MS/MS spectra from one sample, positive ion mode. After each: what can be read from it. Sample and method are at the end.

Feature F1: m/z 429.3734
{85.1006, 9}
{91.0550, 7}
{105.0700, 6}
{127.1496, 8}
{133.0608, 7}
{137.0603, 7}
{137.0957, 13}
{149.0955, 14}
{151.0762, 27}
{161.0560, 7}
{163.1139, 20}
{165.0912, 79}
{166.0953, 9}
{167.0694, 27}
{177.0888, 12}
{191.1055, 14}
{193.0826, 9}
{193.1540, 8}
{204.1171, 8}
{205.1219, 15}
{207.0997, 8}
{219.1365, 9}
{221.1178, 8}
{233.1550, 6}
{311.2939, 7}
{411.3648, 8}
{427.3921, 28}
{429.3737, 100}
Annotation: Best ion formula, uncertain: C29H49O2+. RT 8.6 min.

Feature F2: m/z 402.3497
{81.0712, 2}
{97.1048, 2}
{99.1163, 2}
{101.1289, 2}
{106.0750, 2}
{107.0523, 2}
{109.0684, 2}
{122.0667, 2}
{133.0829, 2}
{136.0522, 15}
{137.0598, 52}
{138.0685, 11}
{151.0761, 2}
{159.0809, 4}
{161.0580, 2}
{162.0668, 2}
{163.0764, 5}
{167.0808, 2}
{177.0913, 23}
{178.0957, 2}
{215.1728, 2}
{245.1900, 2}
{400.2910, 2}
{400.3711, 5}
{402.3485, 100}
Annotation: Small ions: 137.0598 C8H9O2+. Formula candidates: C23H49NO2P+ (50% of fragment height). RT 8.7 min.

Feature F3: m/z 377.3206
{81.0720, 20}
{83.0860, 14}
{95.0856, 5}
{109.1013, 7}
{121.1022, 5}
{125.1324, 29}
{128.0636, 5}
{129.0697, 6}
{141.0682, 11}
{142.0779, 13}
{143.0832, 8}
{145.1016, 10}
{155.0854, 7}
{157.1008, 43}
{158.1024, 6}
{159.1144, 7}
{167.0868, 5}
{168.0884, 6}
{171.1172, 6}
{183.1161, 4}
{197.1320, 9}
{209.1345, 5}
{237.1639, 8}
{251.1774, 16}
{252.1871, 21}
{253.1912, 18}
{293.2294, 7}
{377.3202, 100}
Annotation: Ion formula C28H41+; adduct and structure open. Class: Steroids and steroid derivatives. This scan alone may not settle the call. RT 8.7 min.
Peak formulas, by exact mass: 377.3202 C28H41+ (precursor); 252.1871 C19H24+•; 237.1639 C18H21+; 197.1320 C15H17+; 183.1161 C14H15+; 171.1172 C13H15+; 157.1008 C12H13+; 155.0854 C12H11+; 145.1016 C11H13+; 142.0779 C11H10+•; 129.0697 C10H9+; 125.1324 C9H17+; 109.1013 C8H13+; 95.0856 C7H11+; 83.0860 C6H11+

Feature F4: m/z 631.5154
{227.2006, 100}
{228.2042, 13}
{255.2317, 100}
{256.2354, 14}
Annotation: Formula candidates: C36H71O8+ (64% of fragment height). RT 8.8 min.

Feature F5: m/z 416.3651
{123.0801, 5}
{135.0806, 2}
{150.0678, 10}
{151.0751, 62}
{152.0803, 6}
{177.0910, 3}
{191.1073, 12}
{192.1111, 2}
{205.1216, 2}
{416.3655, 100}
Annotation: Small ions: 123.0801 C8H11O+. Formula candidates: C24H51NO2P+ (70% of fragment height). RT 8.9 min.

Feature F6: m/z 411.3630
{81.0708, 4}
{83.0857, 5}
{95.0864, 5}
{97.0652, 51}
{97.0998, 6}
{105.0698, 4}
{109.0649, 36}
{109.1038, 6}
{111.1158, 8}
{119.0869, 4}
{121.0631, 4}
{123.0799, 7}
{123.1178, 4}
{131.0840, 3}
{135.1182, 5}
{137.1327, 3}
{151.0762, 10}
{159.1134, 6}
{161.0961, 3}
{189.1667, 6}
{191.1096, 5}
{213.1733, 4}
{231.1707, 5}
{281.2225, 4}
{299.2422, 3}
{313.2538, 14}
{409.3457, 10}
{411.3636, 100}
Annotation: Best ion formula, uncertain: C29H47O+. This scan alone may not settle the call. RT 8.9 min.
Peak formulas, by exact mass: 411.3636 C29H47O+ (precursor); 161.0961 C11H13O+; 137.1327 C10H17+; 123.1178 C9H15+; 123.0799 C8H11O+; 109.0649 C7H9O+; 105.0698 C8H9+; 97.0652 C6H9O+; 95.0864 C7H11+; 83.0857 C6H11+; 81.0708 C6H9+
Structure candidates for C29H46O [M+H]+, most likely first: Stigmasta-4,22-dien-3-one, CCC(C=CC(C)C1CCC2C3CCC4=CC(=O)CCC4(C)C3CCC12C)C(C)C, p=15%; CCC(C=CC(C)C1CCC2C3CC=C4CC(=O)CCC4(C)C3CCC12C)C(C)C, p=5%; none of these, p=80%

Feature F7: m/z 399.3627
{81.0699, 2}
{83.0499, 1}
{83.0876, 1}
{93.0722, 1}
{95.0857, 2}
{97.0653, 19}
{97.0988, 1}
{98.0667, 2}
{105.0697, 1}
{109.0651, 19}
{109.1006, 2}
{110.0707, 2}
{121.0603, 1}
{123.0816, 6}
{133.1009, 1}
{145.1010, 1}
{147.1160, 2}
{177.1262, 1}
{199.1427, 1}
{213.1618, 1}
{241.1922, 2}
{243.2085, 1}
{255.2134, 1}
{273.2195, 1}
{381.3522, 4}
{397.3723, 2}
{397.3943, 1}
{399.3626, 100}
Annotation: Tentatively campest-4-en-3-one, CC(C)C(C)CCC(C)C1CCC2C3CCC4=CC(=O)CCC4(C)C3CCC12C (C28H46O, [M+H]+). Class: Steroids and steroid derivatives. RT 9.1 min.
Peak formulas, by exact mass: 399.3626 C28H47O+ (precursor); 381.3522 C28H45+; 147.1160 C11H15+; 145.1010 C11H13+; 133.1009 C10H13+; 109.1006 C8H13+; 109.0651 C7H9O+; 105.0697 C8H9+; 97.0653 C6H9O+; 95.0857 C7H11+; 83.0499 C5H7O+; 81.0699 C6H9+
Structure candidates for C28H46O [M+H]+, most likely first: campest-4-en-3-one, CC(C)C(C)CCC(C)C1CCC2C3CCC4=CC(=O)CCC4(C)C3CCC12C, p=67%; CCC(C)CCCC(C)C1CCC2C3CCC4=CC(=O)CCC4(C)C3CCC12C, p=3%; none of these, p=30%

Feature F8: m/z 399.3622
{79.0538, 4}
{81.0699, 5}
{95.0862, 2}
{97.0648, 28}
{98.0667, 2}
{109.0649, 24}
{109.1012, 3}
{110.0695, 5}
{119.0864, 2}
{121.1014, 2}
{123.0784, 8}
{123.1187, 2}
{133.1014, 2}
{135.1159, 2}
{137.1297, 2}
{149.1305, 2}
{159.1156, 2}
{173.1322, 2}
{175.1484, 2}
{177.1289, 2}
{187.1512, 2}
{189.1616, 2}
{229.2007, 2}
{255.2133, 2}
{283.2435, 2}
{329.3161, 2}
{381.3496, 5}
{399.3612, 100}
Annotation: Ion formula C28H47O+; adduct and structure open. This scan alone may not settle the call. RT 9.1 min.
Peak formulas, by exact mass: 399.3612 C28H47O+ (precursor); 175.1484 C13H19+; 173.1322 C13H17+; 135.1159 C10H15+; 133.1014 C10H13+; 121.1014 C9H13+; 119.0864 C9H11+; 109.1012 C8H13+; 109.0649 C7H9O+; 97.0648 C6H9O+; 95.0862 C7H11+; 81.0699 C6H9+; 79.0538 C6H7+
Structure candidates for C28H46O [M+H]+, most likely first: CCC(C)CCCC(C)C1CCC2C3CCC4=CC(=O)CCC4(C)C3CCC12C, p=15%; campest-4-en-3-one, CC(C)C(C)CCC(C)C1CCC2C3CCC4=CC(=O)CCC4(C)C3CCC12C, p=10%; CC(C)CCCC(C)C1CCC2C3C(C)CC4=CC(=O)CCC4(C)C3CCC12C, p=5%; CCC(CCCC(C)C)C1CCC2C3CCC4=CC(=O)CCC4(C)C3CCC12C, p=5%; CCC(CCCC1CCC2C3CCC4=CC(=O)CCC4(C)C3CCC12C)C(C)C, p=3%; none of these, p=62%

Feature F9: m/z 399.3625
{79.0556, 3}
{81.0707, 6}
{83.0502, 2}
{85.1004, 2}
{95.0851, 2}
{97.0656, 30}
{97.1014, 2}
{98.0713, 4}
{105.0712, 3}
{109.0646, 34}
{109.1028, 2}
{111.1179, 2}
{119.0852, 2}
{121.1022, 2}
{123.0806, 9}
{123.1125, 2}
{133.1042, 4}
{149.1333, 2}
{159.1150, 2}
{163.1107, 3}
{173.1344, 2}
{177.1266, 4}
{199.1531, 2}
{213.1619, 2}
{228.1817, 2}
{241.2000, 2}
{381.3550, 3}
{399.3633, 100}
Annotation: Ion formula C28H47O+; adduct and structure open. Class: Steroids and steroid derivatives. This scan alone may not settle the call. RT 9.1 min.
Peak formulas, by exact mass: 399.3633 C28H47O+ (precursor); 177.1266 C12H17O+; 149.1333 C11H17+; 123.0806 C8H11O+; 119.0852 C9H11+; 109.0646 C7H9O+; 97.1014 C7H13+; 97.0656 C6H9O+; 95.0851 C7H11+; 85.1004 C6H13+; 81.0707 C6H9+
Structure candidates for C28H46O [M+H]+, most likely first: CCC(C)CCCC(C)C1CCC2C3CCC4=CC(=O)CCC4(C)C3CCC12C, p=17%; campest-4-en-3-one, CC(C)C(C)CCC(C)C1CCC2C3CCC4=CC(=O)CCC4(C)C3CCC12C, p=12%; CCC(CCCC1CCC2C3CCC4=CC(=O)CCC4(C)C3CCC12C)C(C)C, p=6%; CCC(CCCC(C)C)C1CCC2C3CCC4=CC(=O)CCC4(C)C3CCC12C, p=5%; CC(C)CCCC(C)C1CCC2C3C(C)CC4=CC(=O)CCC4(C)C3CCC12C, p=3%; none of these, p=57%

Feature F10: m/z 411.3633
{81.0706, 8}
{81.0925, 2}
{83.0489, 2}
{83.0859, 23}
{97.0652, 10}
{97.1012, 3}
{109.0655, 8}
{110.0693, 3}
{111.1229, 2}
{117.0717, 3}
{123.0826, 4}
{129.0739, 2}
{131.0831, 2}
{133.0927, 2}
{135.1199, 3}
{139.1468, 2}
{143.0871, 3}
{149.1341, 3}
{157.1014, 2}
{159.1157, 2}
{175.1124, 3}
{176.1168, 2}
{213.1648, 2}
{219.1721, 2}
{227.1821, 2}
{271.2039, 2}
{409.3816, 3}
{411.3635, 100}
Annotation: Best ion formula, uncertain: C29H47O+. This scan alone may not settle the call. RT 9.1 min.
Peak formulas, by exact mass: 411.3635 C29H47O+ (precursor); 175.1124 C12H15O+; 157.1014 C12H13+; 109.0655 C7H9O+; 97.1012 C7H13+; 97.0652 C6H9O+; 83.0859 C6H11+; 83.0489 C5H7O+; 81.0706 C6H9+
Structure candidates for C29H46O [M+H]+, most likely first: 4,4-Dimethylcholesta-8,14,24-trienol, CC(C)=CCCC(C)C1CC=C2C3=C(CCC21C)C1(C)CCC(O)C(C)(C)C1CC3, p=15%; CCC1C(O)CCC2(C)C3=C(CCC12)C1=CCC(C(C)CCC=C(C)C)C1(C)CC3, p=6%; Stigmasta-4,22-dien-3-one, CCC(C=CC(C)C1CCC2C3CCC4=CC(=O)CCC4(C)C3CCC12C)C(C)C, p=6%; none of these, p=73%

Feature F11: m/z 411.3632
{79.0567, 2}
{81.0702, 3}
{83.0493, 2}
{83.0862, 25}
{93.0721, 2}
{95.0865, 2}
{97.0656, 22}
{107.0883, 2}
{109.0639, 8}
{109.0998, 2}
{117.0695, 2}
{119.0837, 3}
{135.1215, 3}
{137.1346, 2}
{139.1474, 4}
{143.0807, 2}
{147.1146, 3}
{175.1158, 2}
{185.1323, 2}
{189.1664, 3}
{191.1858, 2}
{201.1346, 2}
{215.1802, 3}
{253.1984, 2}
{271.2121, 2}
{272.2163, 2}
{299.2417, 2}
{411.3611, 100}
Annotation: Best ion formula, uncertain: C29H47O+. This scan alone may not settle the call. RT 9.1 min.
Peak formulas, by exact mass: 411.3611 C29H47O+ (precursor); 215.1802 C16H23+; 185.1323 C14H17+; 139.1474 C10H19+; 117.0695 C9H9+; 109.0639 C7H9O+; 97.0656 C6H9O+; 83.0862 C6H11+; 83.0493 C5H7O+; 81.0702 C6H9+
Structure candidates for C29H46O [M+H]+, most likely first: Stigmasta-4,22-dien-3-one, CCC(C=CC(C)C1CCC2C3CCC4=CC(=O)CCC4(C)C3CCC12C)C(C)C, p=18%; CC(C)=C(C)CCC(C)C1CCC2C3C(C)CC4=CC(=O)CCC4(C)C3CCC12C, p=7%; C=C(CCC(C)C1CCC2C3CCC4=CC(=O)CCC4(C)C3CCC12C)C(C)(C)C, p=7%; none of these, p=68%

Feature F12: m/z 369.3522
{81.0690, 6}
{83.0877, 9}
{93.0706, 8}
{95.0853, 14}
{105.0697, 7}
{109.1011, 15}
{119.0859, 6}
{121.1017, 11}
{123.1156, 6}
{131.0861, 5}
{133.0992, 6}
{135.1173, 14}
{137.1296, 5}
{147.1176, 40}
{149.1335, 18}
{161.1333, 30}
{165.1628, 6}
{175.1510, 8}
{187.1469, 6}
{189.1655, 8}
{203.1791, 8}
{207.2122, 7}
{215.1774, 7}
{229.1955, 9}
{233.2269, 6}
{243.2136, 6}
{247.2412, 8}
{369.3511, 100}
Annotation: [M+H-2H2O]+ of C27H48O2; a weak lead is 5beta-cholestane-3alpha,7alpha-diol, CC(C)CCCC(C)C1CCC2C3C(O)CC4CC(O)CCC4(C)C3CCC12C or something close to it. Class: Steroids and steroid derivatives. RT 9.2 min.
Peak formulas, by exact mass: 369.3511 C27H45+ (precursor); 247.2412 C18H31+; 233.2269 C17H29+; 229.1955 C17H25+; 203.1791 C15H23+; 165.1628 C12H21+; 161.1333 C12H17+; 147.1176 C11H15+; 135.1173 C10H15+; 131.0861 C10H11+; 121.1017 C9H13+; 119.0859 C9H11+; 109.1011 C8H13+; 105.0697 C8H9+; 95.0853 C7H11+; 93.0706 C7H9+; 81.0690 C6H9+
Structure candidates for C27H48O2 [M+H-2H2O]+, most likely first: 5-beta-cholestan-3-beta,6-beta-diol, CC(C)CCCC(C)C1CCC2C3CC(O)C4CC(O)CCC4(C)C3CCC12C, p=13%; CC(C)CCCC(C)C1CCC2C3CCC4CC(O)CC(O)C4(C)C3CCC12C, p=6%; 5beta-cholestane-3alpha,7alpha-diol, CC(C)CCCC(C)C1CCC2C3C(O)CC4CC(O)CCC4(C)C3CCC12C, p=5%; 5alpha-Hydroxycholesterol, CC(C)CCCC(C)C1CCC2C3CCC4(O)CC(O)CCC4(C)C3CCC12C, p=5%; none of these, p=71%

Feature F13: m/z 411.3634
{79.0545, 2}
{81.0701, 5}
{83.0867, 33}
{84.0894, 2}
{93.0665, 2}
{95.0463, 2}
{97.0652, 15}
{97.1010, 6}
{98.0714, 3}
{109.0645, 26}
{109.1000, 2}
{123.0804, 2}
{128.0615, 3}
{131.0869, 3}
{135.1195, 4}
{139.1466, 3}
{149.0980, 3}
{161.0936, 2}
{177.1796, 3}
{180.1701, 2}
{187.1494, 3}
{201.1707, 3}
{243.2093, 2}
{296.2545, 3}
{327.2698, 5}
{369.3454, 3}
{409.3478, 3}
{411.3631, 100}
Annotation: Best ion formula, uncertain: C29H47O+. This scan alone may not settle the call. RT 9.2 min.
Peak formulas, by exact mass: 411.3631 C29H47O+ (precursor); 123.0804 C8H11O+; 109.0645 C7H9O+; 97.1010 C7H13+; 97.0652 C6H9O+; 81.0701 C6H9+; 79.0545 C6H7+
Structure candidates for C29H46O [M+H]+, most likely first: Stigmasta-4,22-dien-3-one, CCC(C=CC(C)C1CCC2C3CCC4=CC(=O)CCC4(C)C3CCC12C)C(C)C, p=16%; CC(C)=C(C)CCC(C)C1CCC2C3C(C)CC4=CC(=O)CCC4(C)C3CCC12C, p=6%; C=C(CCC(C)C1CCC2C3CCC4=CC(=O)CCC4(C)C3CCC12C)C(C)(C)C, p=6%; none of these, p=72%

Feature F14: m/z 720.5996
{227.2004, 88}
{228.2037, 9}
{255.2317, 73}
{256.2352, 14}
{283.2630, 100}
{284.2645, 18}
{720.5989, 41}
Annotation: [M+NH4]+ of C40H78O9; probably CCCCCCCCCCCCCCCC(=O)OCCOCCOCCOCCOCCOCCOC(=O)CCCCCCCCCCC or a near isomer. RT 9.2 min.
Peak formulas, by exact mass: 720.5989 C40H82NO9+ (precursor); 283.2630 C18H35O2+; 255.2317 C16H31O2+; 227.2004 C14H27O2+

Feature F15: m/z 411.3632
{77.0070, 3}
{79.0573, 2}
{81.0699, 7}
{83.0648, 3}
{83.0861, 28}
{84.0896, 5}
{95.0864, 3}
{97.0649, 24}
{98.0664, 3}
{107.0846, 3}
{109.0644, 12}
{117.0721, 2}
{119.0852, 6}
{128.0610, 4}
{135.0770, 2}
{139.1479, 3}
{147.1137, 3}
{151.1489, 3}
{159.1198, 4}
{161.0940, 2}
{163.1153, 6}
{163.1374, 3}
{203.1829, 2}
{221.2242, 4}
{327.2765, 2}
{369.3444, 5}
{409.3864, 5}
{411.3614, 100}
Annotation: Best ion formula, uncertain: C29H47O+. This scan alone may not settle the call. RT 9.2 min.
Peak formulas, by exact mass: 411.3614 C29H47O+ (precursor); 151.1489 C11H19+; 139.1479 C10H19+; 119.0852 C9H11+; 109.0644 C7H9O+; 107.0846 C8H11+; 97.0649 C6H9O+; 95.0864 C7H11+; 83.0861 C6H11+; 81.0699 C6H9+
Structure candidates for C29H46O [M+H]+, most likely first: Stigmasta-4,22-dien-3-one, CCC(C=CC(C)C1CCC2C3CCC4=CC(=O)CCC4(C)C3CCC12C)C(C)C, p=18%; CC(C)=C(C)CCC(C)C1CCC2C3C(C)CC4=CC(=O)CCC4(C)C3CCC12C, p=7%; C=C(CCC(C)C1CCC2C3CCC4=CC(=O)CCC4(C)C3CCC12C)C(C)(C)C, p=7%; none of these, p=68%

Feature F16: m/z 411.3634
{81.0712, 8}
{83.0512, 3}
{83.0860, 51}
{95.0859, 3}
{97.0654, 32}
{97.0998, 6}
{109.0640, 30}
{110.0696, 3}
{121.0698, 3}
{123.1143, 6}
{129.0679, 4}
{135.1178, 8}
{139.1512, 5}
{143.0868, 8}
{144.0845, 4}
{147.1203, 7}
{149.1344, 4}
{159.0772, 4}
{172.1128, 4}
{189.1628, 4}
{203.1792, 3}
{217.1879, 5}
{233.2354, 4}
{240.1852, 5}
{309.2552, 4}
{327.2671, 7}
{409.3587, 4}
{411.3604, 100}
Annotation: Best ion formula, uncertain: C29H47O+. This scan alone may not settle the call. RT 9.2 min.
Peak formulas, by exact mass: 411.3604 C29H47O+ (precursor); 327.2671 C23H35O+; 203.1792 C15H23+; 189.1628 C14H21+; 109.0640 C7H9O+; 97.0654 C6H9O+; 95.0859 C7H11+; 83.0860 C6H11+
Structure candidates for C29H46O [M+H]+, most likely first: Stigmasta-4,22-dien-3-one, CCC(C=CC(C)C1CCC2C3CCC4=CC(=O)CCC4(C)C3CCC12C)C(C)C, p=18%; CC(C)=C(C)CCC(C)C1CCC2C3C(C)CC4=CC(=O)CCC4(C)C3CCC12C, p=7%; C=C(CCC(C)C1CCC2C3CCC4=CC(=O)CCC4(C)C3CCC12C)C(C)(C)C, p=7%; none of these, p=68%

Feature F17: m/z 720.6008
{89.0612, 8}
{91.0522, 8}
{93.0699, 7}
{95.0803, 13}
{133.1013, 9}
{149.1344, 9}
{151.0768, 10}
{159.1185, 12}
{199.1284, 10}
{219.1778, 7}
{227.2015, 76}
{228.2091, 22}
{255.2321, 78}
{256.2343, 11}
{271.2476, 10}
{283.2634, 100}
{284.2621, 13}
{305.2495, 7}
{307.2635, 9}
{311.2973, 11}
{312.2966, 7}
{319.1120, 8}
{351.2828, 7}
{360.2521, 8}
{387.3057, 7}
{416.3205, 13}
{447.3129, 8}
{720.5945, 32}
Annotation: Small ions: 133.1013 C10H13+, 93.0699 C7H9+. RT 9.2 min.

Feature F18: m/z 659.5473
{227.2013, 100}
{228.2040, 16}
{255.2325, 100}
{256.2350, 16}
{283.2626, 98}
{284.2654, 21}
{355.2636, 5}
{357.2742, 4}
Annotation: [M+H]+ of C38H74O8; probably CCCCCCCCCCCCCCCC(=O)OCCOCCOCCOCCOCCOC(=O)CCCCCCCCCCC or a near isomer. RT 9.2 min.
Peak formulas, by exact mass: 355.2636 C24H35O2+; 283.2626 C18H35O2+; 255.2325 C16H31O2+; 227.2013 C14H27O2+

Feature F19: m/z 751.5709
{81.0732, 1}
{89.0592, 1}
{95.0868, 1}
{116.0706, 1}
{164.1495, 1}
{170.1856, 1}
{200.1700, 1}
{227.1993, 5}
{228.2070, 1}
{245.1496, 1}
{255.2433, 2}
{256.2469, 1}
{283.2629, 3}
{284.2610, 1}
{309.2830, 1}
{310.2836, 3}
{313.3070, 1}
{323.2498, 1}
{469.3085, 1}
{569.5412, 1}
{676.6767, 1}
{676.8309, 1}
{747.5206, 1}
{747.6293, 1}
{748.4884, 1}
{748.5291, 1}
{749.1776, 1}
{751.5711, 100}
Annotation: Small ions: 116.0706 C5H10NO2+, 89.0592 C4H9O2+. Possible markers: 89.0592 (polyethylene glycol unit). RT 9.2 min.

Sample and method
Organism: Homo sapiens
MS platform: maXis
Method: RP C18 LC-MS/MS positive, maXis qTOF
Extract: 90% ethanol
Material: feces (swab extract)
Project: AMG 500 antibiotics 09222016
Keywords: Fecal, American Gut, antibiotic
Accession: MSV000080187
